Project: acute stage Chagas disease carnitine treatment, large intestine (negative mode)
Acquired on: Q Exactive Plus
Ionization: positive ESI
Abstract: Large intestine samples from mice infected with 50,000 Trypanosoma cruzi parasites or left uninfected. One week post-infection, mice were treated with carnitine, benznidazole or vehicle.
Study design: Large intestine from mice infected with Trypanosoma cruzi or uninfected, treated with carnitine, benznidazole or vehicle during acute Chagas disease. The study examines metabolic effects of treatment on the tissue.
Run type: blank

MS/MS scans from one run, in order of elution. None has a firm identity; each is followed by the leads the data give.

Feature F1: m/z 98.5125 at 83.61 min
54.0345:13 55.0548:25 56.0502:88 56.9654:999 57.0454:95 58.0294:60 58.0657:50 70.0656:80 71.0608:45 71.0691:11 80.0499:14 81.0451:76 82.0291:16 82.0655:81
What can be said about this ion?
No confident match or formula.

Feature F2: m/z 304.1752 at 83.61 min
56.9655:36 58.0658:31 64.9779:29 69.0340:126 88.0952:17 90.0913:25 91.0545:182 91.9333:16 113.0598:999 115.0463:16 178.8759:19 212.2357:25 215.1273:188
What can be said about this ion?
[M+NH4]+ of C14H22O6, probably C=C(C)C(=O)OCCOCCOCCOC(=O)C(=C)C. Class: Carboxylic acids and derivatives. Estimated probability 0.74.
Chance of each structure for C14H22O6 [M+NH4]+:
C=C(C)C(=O)OCCOCCOCCOC(=O)C(=C)C (74%)
none of these (26%)
Assigned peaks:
69.0340: C4H5O+ from *C(=O)C(=C)C
91.0545: C7H7+
113.0598: C6H9O2+ from *CCOC(=O)C(=C)C
215.1273: C11H19O4+ loss of C3H7NO2

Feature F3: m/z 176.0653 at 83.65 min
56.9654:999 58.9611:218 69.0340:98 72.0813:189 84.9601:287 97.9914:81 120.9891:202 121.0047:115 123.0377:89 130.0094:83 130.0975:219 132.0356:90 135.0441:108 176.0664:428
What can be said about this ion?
Unassigned.

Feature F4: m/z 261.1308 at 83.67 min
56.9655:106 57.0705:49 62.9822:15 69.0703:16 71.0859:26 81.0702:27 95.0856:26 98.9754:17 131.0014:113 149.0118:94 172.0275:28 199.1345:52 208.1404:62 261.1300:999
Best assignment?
The ion is C10H22NaO6+. Another ion of the same compound would help confirm this.

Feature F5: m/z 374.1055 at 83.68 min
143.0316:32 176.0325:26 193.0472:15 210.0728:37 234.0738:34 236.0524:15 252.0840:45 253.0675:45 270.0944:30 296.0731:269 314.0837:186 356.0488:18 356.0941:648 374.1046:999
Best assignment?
Ion C13H21NNaO10+, likely [M+Na]+ of C13H21NO10; structure open.

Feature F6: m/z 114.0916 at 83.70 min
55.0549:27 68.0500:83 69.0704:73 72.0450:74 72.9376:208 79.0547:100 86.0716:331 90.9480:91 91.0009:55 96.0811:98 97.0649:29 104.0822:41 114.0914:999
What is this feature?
[M+H]+ of C6H11NO; best candidate, uncertain: Caprolactam, OC1=NCCCCC1. Estimated probability 0.66.
Chance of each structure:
Caprolactam, OC1=NCCCCC1 as [M+H]+ (66%)
Aminocaproic acid, NCCCCCC(=O)O as [M+H-H2O]+ (4%)
none of these (30%)
Assigned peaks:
55.0549: C4H7+ loss of C2H5NO
68.0500: C4H6N+ loss of C2H6O
69.0704: C5H9+ loss of CH3NO
72.0450: C3H6NO+ loss of C3H6
79.0547: C6H7+ loss of H2O + NH3
96.0811: C6H10N+ loss of H2O
97.0649: C6H9O+ loss of NH3
114.0914: precursor

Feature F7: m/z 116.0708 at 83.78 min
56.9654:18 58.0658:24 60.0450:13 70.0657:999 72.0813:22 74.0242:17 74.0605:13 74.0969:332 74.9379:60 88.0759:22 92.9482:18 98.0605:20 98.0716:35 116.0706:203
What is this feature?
[M+H]+ of C5H9NO2, probably Proline, O=C(O)C1CCCN1. Class: Carboxylic acids and derivatives. Estimated probability 0.81.
Chance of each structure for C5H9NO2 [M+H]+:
Proline, O=C(O)C1CCCN1 (81%)
2-(prop-1-enylamino)acetic acid, CC=CNCC(=O)O (3%)
none of these (16%)
Assigned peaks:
70.0657: C4H8N+ pyrrolinium (proline/pyrrolidine immonium)
116.0706: precursor

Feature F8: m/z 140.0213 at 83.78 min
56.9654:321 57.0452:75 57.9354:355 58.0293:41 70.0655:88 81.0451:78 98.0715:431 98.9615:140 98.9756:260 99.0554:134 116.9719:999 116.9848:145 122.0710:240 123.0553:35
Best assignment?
Unknown.
